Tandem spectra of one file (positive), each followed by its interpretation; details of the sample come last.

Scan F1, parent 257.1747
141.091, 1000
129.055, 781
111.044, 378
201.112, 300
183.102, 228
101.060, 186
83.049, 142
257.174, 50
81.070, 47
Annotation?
C14H25O4+; most likely C14H24O4 as [M+H]+. No structure assigned. Likely class: Fatty Acyls. RT = 718 s.
Peak assignments: 257.174 = precursor | 201.112 = C10H17O4+ loss of C4H8 | 183.102 = C10H15O3+ loss of C4H10O | 141.091 = C8H13O2+ | 129.055 = C6H9O3+ | 111.044 = C6H7O2+ | 101.060 = C5H9O2+ | 83.049 = C5H7O+ | 81.070 = C6H9+

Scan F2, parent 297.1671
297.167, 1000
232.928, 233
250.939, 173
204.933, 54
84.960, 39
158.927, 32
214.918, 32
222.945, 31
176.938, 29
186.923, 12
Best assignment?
The ion is C14H26NaO5+. This ion alone may not settle the call. RT = 722 s

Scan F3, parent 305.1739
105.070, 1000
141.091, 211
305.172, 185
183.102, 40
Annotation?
Ion formula probably C18H25O4+. This ion alone may not settle the call. RT = 802 s.
Peak assignments: 305.172 = precursor | 183.102 = C10H15O3+ | 141.091 = C8H13O2+ | 105.070 = C8H9+

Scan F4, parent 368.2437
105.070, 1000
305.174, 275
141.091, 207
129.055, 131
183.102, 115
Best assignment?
C20H34NO5+; most likely C20H30O5 as [M+NH4]+. No structure assigned. RT = 804 s.
Peak assignments: 305.174 = C18H25O4+ loss of C2H9NO | 183.102 = C10H15O3+ | 141.091 = C8H13O2+ | 129.055 = C6H9O3+ | 105.070 = C8H9+

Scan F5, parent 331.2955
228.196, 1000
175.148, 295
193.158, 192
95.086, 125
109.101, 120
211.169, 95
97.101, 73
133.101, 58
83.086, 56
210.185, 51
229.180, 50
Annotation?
Fragments with one fitting formula: 109.101 C8H13+, 97.101 C7H13+, 95.086 C7H11+, 83.086 C6H11+. Ranked ion formulas (unconfirmed): C18H39N2O3+ 0.31. RT = 914 s

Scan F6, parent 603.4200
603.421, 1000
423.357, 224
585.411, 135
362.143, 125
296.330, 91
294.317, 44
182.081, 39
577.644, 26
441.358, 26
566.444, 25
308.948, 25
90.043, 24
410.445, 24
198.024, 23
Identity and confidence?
Precursor loses H2O to 585.411, C6H12O6 to 423.357. RT = 916 s

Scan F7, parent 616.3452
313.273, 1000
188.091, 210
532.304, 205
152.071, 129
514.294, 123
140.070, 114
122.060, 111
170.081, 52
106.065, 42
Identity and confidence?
C27H55NO12P+; most likely C27H54NO12P as [M+H]+. No structure assigned. RT = 951 s.
Peak assignments: 532.304 = C26H47NO8P+ loss of CH8O4 | 514.294 = C26H45NO7P+ | 313.273 = C19H37O3+ | 188.091 = C8H14NO4+ | 170.081 = C8H12NO3+ | 152.071 = C8H10NO2+ | 140.070 = C7H10NO2+ | 122.060 = C7H8NO+ | 106.065 = C7H8N+
Chance of each structure for C27H54NO12P [M+H]+: CCCCCCCCCCCCCCCC(=O)OCC(O)COP(=O)(O)OCCNCC1(O)OCC(O)C(O)C1O (41%) | CCCCCCCCCCCCCCCC(=O)OC(CO)COP(=O)(O)OCCNCC1(O)OCC(O)C(O)C1O (13%) | other (46%)

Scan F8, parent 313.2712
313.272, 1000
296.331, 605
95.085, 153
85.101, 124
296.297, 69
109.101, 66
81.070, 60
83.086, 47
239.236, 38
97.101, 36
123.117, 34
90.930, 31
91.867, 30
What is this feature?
Fragments with one fitting formula: 109.101 C8H13+, 97.101 C7H13+, 95.085 C7H11+, 85.101 C6H13+, 83.086 C6H11+, 81.070 C6H9+. RT = 976 s

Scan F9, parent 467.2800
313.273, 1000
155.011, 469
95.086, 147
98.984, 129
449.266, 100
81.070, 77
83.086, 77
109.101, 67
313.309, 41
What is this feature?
Ion formula probably C22H44O8P+. RT = 1006 s.
Peak assignments: 449.266 = C22H42O7P+ loss of H2O | 313.309 = C20H41O2+ | 313.273 = C19H37O3+ | 155.011 = C3H8O5P+ | 109.101 = C8H13+ | 98.984 = H4O4P+ | 95.086 = C7H11+ | 83.086 = C6H11+ | 81.070 = C6H9+

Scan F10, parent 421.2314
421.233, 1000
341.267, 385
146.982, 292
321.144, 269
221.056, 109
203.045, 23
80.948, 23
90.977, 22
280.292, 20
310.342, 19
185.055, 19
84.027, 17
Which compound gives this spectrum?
[M+Na]+ of C18H39O7P, probably Tri(butoxyethyl)phosphate, CCCCOCCOP(=O)(OCCOCCCC)OCCOCCCC. Likely class: Organic phosphoric acids and derivatives. RT = 1008 s.
Peak assignments: 421.233 = precursor | 341.267 = C18H38NaO4+ loss of HPO3 | 321.144 = C12H27NaO6P+ | 221.056 = C6H15NaO5P+ | 203.045 = C6H13NaO4P+ | 146.982 = C2H5NaO4P+
Chance of each structure for C18H39O7P [M+Na]+: Tri(butoxyethyl)phosphate, CCCCOCCOP(=O)(OCCOCCCC)OCCOCCCC (87%) | other (13%)

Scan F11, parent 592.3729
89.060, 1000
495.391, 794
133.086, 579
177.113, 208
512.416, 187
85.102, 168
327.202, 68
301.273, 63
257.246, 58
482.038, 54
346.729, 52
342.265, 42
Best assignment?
[M+NH4]+ of C26H54O11S; a weak lead is CCCCCCCCCCCCOCCOCCOCCOCCOCCOCCOCCOS(=O)(=O)O or something close to it. RT = 1029 s.
Peak assignments: 495.391 = C26H55O8+ loss of H3NO3S | 327.202 = C14H31O8+ | 301.273 = C18H37O3+ | 257.246 = C16H33O2+ | 177.113 = C8H17O4+ | 133.086 = C6H13O3+ | 89.060 = C4H9O2+ | 85.102 = C6H13+
Chance of each structure for C26H54O11S [M+NH4]+: CCCCCCCCCCCCOCCOCCOCCOCCOCCOCCOCCOS(=O)(=O)O (56%) | other (44%)

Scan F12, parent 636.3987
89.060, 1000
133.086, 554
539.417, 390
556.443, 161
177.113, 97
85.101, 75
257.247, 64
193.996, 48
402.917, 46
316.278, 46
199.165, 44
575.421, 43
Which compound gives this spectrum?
Likely CCCCCCCCCCCCOCCOCCOCCOCCOCCOCCOCCOCCOS(=O)(=O)O or a close isomer (C28H58O12S, [M+NH4]+). Likely class: Organic sulfuric acids and derivatives. RT = 1031 s.
Peak assignments: 539.417 = C28H59O9+ loss of H3NO3S | 257.247 = C16H33O2+ | 177.113 = C8H17O4+ | 133.086 = C6H13O3+ | 89.060 = C4H9O2+ | 85.101 = C6H13+
Chance of each structure for C28H58O12S [M+NH4]+: CCCCCCCCCCCCOCCOCCOCCOCCOCCOCCOCCOCCOS(=O)(=O)O (70%) | other (30%)

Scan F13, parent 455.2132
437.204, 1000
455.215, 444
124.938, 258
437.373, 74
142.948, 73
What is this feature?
Precursor loses H2O to 437.204. Ranked ion formulas (unconfirmed): C20H31N4O8+ 0.21; C20H41O5P2S+ 0.10. RT = 1031 s

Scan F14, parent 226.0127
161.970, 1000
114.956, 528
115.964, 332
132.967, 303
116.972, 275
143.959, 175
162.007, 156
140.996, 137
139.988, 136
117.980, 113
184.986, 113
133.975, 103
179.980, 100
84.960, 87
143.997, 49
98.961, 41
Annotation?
Likely inorganic or metal-containing ion. RT = 1049 s

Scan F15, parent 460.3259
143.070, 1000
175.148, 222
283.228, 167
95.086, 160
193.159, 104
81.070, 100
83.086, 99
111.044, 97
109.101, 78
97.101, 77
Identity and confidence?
Ranked ion formulas (unconfirmed): C24H46NO7+ 0.59. If C24H46NO7+: assigned ions: 283.228 C17H31O3+, 193.159 C13H21O+, 175.148 C13H19+, 143.070 C7H11O3+, 111.044 C6H7O2+, 109.101 C8H13+, 97.101 C7H13+, 95.086 C7H11+, 83.086 C6H11+, 81.070 C6H9+. RT = 1094 s

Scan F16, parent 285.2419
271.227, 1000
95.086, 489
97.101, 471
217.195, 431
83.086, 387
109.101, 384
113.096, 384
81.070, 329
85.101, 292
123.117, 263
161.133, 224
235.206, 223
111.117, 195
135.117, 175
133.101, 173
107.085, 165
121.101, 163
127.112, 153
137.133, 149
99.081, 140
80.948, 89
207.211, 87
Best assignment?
C17H33O3+; most likely C17H32O3 as [M+H]+. No structure assigned. RT = 1094 s.
Peak assignments: 271.227 = C16H31O3+ loss of CH2 | 235.206 = C16H27O+ loss of CH6O2 | 217.195 = C16H25+ loss of CH8O3 | 207.211 = C15H27+ loss of C2H6O3 | 137.133 = C10H17+ | 135.117 = C10H15+ | 133.101 = C10H13+ | 127.112 = C8H15O+ | 123.117 = C9H15+ | 121.101 = C9H13+ | 113.096 = C7H13O+ | 111.117 = C8H15+ | 109.101 = C8H13+ | 107.085 = C8H11+ | 99.081 = C6H11O+ | 97.101 = C7H13+ | 95.086 = C7H11+ | 85.101 = C6H13+ | 83.086 = C6H11+ | 81.070 = C6H9+
Chance of each structure for C17H32O3 [M+H]+: methyl 12-oxohexadecanoate, CCCCC(=O)CCCCCCCCCCC(=O)OC (10%) | methyl 11-oxohexadecanoate, CCCCCC(=O)CCCCCCCCCC(=O)OC (3%) | other (87%)

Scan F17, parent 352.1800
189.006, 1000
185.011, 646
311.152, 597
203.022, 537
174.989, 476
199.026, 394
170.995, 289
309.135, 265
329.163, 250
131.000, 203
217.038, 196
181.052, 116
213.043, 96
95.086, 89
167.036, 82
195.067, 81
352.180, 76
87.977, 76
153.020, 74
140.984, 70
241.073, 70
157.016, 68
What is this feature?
Likely metal adduct ion. RT = 1107 s

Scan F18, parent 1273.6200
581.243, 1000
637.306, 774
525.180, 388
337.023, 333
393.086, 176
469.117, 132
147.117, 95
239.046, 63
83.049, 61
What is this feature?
Fragments with one fitting formula: 147.117 C11H15+, 83.049 C5H7O+. RT = 1146 s

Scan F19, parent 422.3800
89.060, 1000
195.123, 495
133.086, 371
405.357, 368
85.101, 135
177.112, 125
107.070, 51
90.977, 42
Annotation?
Fragments with one fitting formula: 133.086 C6H13O3+, 107.070 C4H11O3+, 89.060 C4H9O2+, 85.101 C6H13+. Often a marker: 133.086 (polyethylene glycol unit), 89.060 (polyethylene glycol unit); isomers are possible. RT = 1152 s

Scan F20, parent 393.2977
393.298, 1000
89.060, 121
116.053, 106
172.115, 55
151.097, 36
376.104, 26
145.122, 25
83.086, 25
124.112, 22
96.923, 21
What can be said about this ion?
Likely 2-(2-hydroxyethoxy)ethyl (Z)-octadec-9-enoate, CCCCCCCCC=CCCCCCCCC(=O)OCCOCCO or a close isomer (C22H42O4, [M+Na]+). RT = 1192 s

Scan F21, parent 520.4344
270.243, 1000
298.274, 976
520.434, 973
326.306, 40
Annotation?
C30H59NNaO4+; most likely C30H59NO4 as [M+Na]+. No structure assigned. This ion alone may not settle the call. RT = 1252 s.
Peak assignments: 520.434 = precursor | 326.306 = C20H40NO2+ | 298.274 = C18H36NO2+ | 270.243 = C16H32NO2+

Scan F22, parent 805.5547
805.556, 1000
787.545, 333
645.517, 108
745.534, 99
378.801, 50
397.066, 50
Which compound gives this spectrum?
A weak lead: PC 36:4, C44H80NO8P, [M+Na]+. What was isolated is the M+1 isotope of that ion. RT = 1280 s

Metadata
Organism or sample type: Serratia plymuthica
Acquired on: Q-Exactive
Preparation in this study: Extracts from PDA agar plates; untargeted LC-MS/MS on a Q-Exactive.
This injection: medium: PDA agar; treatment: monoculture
Study: Fusarium - Serratia Interaction
Accession: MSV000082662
